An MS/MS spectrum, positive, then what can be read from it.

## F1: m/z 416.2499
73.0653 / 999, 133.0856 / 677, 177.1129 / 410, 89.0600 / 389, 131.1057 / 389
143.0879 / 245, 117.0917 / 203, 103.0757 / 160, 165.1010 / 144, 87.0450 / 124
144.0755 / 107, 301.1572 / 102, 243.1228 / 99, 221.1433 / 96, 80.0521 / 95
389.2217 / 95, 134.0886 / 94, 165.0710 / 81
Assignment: By mass alone: 165.0710 C13H9+, 117.0917 C6H13O2+, 103.0757 C5H11O2+, 89.0600 C4H9O2+, 73.0653 C4H9O+. Commonly read as 89.0600 (polyethylene glycol unit), though other structures fit. No formula scored well. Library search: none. RT 4.4 min.

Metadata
Source given for the study: Marine Sediment
MS platform: impact
Study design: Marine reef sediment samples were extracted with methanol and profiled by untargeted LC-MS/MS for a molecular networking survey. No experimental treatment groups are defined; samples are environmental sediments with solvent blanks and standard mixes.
Material: marine reef sediment
Method: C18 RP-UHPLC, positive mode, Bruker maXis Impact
Extract: 50% methanol
Dataset: SEED Sediment Samples Dec 2018
Tags: Marine Sediment, Reef, Soil
